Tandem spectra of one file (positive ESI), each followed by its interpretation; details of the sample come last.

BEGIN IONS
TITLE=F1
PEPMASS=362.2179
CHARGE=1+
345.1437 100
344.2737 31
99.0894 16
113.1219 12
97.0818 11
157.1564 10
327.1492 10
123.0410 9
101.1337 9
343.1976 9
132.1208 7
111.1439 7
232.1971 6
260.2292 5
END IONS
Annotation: Composition C17H32NO7+; not identified further. This scan alone may not settle the call. Observed at 426 s.

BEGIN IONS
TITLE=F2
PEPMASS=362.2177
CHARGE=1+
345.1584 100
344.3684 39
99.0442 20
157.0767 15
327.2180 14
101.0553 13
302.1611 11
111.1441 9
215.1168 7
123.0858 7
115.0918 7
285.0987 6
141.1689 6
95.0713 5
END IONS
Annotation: Composition C17H32NO7+; not identified further. This scan alone may not settle the call. Observed at 434 s.

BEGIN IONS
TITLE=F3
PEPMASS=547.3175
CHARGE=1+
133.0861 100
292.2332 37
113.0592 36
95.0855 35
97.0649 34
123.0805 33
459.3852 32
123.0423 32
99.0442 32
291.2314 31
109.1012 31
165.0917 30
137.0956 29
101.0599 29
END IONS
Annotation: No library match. Formula: undetermined. Fragments with one fitting formula: 165.0917 C10H13O2+, 133.0861 C6H13O3+, 123.0805 C8H11O+, 109.1012 C8H13+, 101.0599 C5H9O2+, 99.0442 C5H7O2+, 97.0649 C6H9O+, 95.0855 C7H11+. Observed at 410 s.

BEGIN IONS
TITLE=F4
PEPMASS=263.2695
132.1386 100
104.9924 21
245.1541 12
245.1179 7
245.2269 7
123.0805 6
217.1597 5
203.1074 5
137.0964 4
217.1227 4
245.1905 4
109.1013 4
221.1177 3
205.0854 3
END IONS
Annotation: Ion formula probably C14H35N2O2+. Estimated probability 0.74. Observed at 421 s.
Peak assignments: 132.1386 = C7H18NO+

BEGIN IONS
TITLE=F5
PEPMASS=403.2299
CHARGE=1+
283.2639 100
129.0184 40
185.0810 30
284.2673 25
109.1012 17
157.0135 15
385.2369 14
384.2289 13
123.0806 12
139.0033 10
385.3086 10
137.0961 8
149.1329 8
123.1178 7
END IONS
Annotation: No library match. Formula: undetermined. Fragments with one fitting formula: 157.0135 C6H5O5+, 149.1329 C11H17+, 137.0961 C9H13O+, 129.0184 C5H5O4+, 123.0806 C8H11O+, 109.1012 C8H13+. Observed at 405 s.

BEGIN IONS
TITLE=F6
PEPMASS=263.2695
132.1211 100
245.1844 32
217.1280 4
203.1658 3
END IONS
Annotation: Ion formula probably C14H35N2O2+. This scan alone may not settle the call. Much of the strong signal is not assigned to this ion. Observed at 422 s.

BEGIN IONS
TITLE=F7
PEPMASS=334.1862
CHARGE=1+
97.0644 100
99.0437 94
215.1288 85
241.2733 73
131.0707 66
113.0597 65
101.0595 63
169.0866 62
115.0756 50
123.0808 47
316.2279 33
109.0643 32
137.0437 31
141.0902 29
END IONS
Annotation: C15H28NO7+; most likely C15H24O7 as [M+NH4]+. No structure assigned. This scan alone may not settle the call. Estimated probability 0.75. Observed at 432 s.
Peak assignments: 215.1288 = C11H19O4+ | 169.0866 = C9H13O3+ | 141.0902 = C8H13O2+ | 137.0437 = C4H9O5+ | 131.0707 = C6H11O3+ | 123.0808 = C8H11O+ | 115.0756 = C6H11O2+ | 113.0597 = C6H9O2+ | 109.0643 = C7H9O+ | 101.0595 = C5H9O2+ | 99.0437 = C5H7O2+ | 97.0644 = C6H9O+

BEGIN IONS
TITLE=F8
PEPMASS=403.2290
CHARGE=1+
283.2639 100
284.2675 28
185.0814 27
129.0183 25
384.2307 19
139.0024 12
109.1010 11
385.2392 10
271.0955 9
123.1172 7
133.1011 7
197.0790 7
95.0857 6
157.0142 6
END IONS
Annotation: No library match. Formula: undetermined. Fragments with one fitting formula: 133.1011 C10H13+, 129.0183 C5H5O4+, 123.1172 C9H15+, 109.1010 C8H13+, 95.0857 C7H11+. Observed at 419 s.

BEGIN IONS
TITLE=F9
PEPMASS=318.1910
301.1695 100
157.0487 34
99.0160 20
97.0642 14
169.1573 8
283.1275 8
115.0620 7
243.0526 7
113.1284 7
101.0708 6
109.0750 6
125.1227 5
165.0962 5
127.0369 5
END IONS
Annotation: Composition C15H28NO6+; not identified further. This scan alone may not settle the call. Much of the strong signal is not assigned to this ion. Observed at 419 s.

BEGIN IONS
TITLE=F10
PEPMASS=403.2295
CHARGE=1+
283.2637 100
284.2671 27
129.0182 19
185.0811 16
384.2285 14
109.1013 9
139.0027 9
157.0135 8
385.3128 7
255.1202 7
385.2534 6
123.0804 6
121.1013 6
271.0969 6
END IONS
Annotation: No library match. Formula: undetermined. Fragments with one fitting formula: 157.0135 C6H5O5+, 123.0804 C8H11O+, 121.1013 C9H13+, 109.1013 C8H13+. Observed at 429 s.

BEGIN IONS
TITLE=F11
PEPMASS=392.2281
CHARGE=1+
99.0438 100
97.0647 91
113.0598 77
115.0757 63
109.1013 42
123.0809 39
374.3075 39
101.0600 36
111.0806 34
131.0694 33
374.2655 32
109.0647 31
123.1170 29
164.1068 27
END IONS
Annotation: Ion formula probably C18H34NO8+. Estimated probability 0.64. Observed at 406 s.
Peak assignments: 164.1068 = C10H14NO+ | 131.0694 = C6H11O3+ | 123.1170 = C9H15+ | 123.0809 = C8H11O+ | 115.0757 = C6H11O2+ | 113.0598 = C6H9O2+ | 111.0806 = C7H11O+ | 109.1013 = C8H13+ | 109.0647 = C7H9O+ | 101.0600 = C5H9O2+ | 99.0438 = C5H7O2+ | 97.0647 = C6H9O+

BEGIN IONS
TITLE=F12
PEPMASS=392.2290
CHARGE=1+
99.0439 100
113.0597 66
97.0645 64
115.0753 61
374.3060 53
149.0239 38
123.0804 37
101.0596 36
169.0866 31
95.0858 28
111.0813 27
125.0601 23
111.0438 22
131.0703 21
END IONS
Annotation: Ion formula probably C18H34NO8+. Estimated probability 0.64. Observed at 430 s.
Peak assignments: 169.0866 = C9H13O3+ | 149.0239 = C8H5O3+ | 131.0703 = C6H11O3+ | 125.0601 = C7H9O2+ | 123.0804 = C8H11O+ | 115.0753 = C6H11O2+ | 113.0597 = C6H9O2+ | 111.0813 = C7H11O+ | 111.0438 = C6H7O2+ | 101.0596 = C5H9O2+ | 99.0439 = C5H7O2+ | 97.0645 = C6H9O+ | 95.0858 = C7H11+

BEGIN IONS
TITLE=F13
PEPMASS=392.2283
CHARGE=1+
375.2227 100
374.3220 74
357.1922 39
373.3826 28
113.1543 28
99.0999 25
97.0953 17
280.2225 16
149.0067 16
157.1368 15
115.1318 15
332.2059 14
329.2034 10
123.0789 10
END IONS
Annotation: Ion formula probably C18H34NO8+. This scan alone may not settle the call. Observed at 421 s.

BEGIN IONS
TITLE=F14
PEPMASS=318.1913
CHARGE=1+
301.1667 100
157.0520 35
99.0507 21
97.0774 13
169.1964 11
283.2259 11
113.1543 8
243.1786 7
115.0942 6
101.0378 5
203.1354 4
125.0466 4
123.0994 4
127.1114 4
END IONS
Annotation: Composition C15H28NO6+; not identified further. This scan alone may not settle the call. Observed at 436 s.

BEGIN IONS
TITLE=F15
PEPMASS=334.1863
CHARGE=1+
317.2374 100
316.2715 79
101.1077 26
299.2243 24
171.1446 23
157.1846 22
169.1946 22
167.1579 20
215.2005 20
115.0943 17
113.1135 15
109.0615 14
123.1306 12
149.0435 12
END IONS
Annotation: Composition C15H28NO7+; not identified further. This scan alone may not settle the call. Observed at 425 s.

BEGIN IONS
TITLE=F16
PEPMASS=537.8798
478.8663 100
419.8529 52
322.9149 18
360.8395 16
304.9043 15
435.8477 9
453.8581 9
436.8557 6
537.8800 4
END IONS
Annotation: Likely inorganic or metal-containing ion. Estimated probability 0.80. Observed at 436 s.

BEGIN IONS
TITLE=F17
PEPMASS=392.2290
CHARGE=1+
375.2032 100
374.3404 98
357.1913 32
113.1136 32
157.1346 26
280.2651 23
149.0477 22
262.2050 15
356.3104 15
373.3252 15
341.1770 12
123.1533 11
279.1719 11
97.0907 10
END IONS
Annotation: Ion formula probably C19H30N5O4+. Observed at 430 s.

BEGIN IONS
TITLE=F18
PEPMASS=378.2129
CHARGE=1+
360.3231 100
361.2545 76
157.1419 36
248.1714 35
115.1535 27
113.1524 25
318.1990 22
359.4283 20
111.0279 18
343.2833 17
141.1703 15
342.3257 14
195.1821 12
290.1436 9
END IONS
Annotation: Ion formula probably C17H32NO8+. This scan alone may not settle the call. Observed at 424 s.

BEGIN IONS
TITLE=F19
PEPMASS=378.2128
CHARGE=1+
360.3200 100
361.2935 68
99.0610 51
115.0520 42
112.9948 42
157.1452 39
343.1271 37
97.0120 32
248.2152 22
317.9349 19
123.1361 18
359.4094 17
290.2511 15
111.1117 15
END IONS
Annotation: Ion formula probably C17H32NO8+. This scan alone may not settle the call. Observed at 432 s.

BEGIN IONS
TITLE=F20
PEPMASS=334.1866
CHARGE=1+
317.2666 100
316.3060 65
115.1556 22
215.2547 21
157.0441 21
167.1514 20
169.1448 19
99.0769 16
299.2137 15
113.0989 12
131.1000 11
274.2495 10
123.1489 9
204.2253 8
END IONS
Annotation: Composition C15H28NO7+; not identified further. This scan alone may not settle the call. Observed at 416 s.

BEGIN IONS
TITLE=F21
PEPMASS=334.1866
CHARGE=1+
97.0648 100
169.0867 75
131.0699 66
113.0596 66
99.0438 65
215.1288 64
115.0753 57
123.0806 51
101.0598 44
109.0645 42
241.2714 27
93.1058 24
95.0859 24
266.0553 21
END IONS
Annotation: C15H28NO7+; most likely C15H24O7 as [M+NH4]+. No structure assigned. Estimated probability 0.77. Observed at 415 s.
Peak assignments: 215.1288 = C11H19O4+ | 169.0867 = C9H13O3+ | 131.0699 = C6H11O3+ | 123.0806 = C8H11O+ | 115.0753 = C6H11O2+ | 113.0596 = C6H9O2+ | 109.0645 = C7H9O+ | 101.0598 = C5H9O2+ | 99.0438 = C5H7O2+ | 97.0648 = C6H9O+ | 95.0859 = C7H11+

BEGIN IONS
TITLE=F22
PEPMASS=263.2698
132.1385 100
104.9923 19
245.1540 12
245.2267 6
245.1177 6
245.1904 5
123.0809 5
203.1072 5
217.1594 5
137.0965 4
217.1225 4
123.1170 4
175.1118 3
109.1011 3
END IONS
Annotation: Ion formula probably C14H35N2O2+. Estimated probability 0.74. Observed at 411 s.
Peak assignments: 132.1385 = C7H18NO+

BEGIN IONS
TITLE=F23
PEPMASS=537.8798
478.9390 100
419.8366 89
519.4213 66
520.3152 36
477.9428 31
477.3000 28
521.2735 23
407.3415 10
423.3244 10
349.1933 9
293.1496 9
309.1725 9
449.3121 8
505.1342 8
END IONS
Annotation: Likely inorganic or metal-containing ion. This scan alone may not settle the call. Estimated probability 0.78. Observed at 437 s.

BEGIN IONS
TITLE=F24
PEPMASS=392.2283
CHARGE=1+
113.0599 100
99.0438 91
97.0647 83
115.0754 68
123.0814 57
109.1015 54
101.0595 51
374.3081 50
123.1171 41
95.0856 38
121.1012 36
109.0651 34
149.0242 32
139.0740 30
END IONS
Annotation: Ion formula probably C18H34NO8+. Estimated probability 0.53. Observed at 420 s.
Peak assignments: 149.0242 = C8H5O3+ | 123.1171 = C9H15+ | 123.0814 = C8H11O+ | 121.1012 = C9H13+ | 115.0754 = C6H11O2+ | 113.0599 = C6H9O2+ | 109.1015 = C8H13+ | 109.0651 = C7H9O+ | 101.0595 = C5H9O2+ | 99.0438 = C5H7O2+ | 97.0647 = C6H9O+ | 95.0856 = C7H11+

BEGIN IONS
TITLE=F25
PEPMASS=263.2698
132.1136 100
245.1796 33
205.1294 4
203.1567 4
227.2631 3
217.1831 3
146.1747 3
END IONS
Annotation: Ion formula probably C14H35N2O2+. This scan alone may not settle the call. Estimated probability 0.73. Observed at 412 s.

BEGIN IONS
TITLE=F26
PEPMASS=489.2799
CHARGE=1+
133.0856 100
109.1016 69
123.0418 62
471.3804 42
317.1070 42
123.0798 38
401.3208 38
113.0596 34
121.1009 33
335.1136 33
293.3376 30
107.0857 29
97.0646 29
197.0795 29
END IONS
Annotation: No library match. Formula: undetermined. Fragments with one fitting formula: 121.1009 C9H13+, 113.0596 C6H9O2+, 109.1016 C8H13+, 107.0857 C8H11+, 97.0646 C6H9O+. Observed at 413 s.

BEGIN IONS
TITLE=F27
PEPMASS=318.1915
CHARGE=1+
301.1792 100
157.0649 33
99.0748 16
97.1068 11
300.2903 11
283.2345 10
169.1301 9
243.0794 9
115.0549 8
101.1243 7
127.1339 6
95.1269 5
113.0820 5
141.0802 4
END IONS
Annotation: Composition C15H28NO6+; not identified further. This scan alone may not settle the call. Much of the strong signal is not assigned to this ion. Observed at 428 s.

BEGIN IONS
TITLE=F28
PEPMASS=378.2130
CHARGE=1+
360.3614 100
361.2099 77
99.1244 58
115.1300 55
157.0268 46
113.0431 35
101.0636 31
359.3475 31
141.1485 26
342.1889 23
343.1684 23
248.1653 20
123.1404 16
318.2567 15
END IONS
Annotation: Ion formula probably C17H32NO8+. This scan alone may not settle the call. Observed at 415 s.

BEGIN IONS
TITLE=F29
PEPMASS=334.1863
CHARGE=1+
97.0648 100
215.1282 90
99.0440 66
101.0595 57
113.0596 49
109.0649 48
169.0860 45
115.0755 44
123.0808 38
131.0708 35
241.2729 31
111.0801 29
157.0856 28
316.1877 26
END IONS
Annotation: C15H28NO7+; most likely C15H24O7 as [M+NH4]+. No structure assigned. This scan alone may not settle the call. Estimated probability 0.75. Observed at 425 s.
Peak assignments: 215.1282 = C11H19O4+ | 169.0860 = C9H13O3+ | 157.0856 = C8H13O3+ | 131.0708 = C6H11O3+ | 123.0808 = C8H11O+ | 115.0755 = C6H11O2+ | 113.0596 = C6H9O2+ | 111.0801 = C7H11O+ | 109.0649 = C7H9O+ | 101.0595 = C5H9O2+ | 99.0440 = C5H7O2+ | 97.0648 = C6H9O+

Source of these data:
Acquired on: LTQ Velos ETD
Run type: blank
Method: LC-MS/MS lipidomics positive mode
Dataset: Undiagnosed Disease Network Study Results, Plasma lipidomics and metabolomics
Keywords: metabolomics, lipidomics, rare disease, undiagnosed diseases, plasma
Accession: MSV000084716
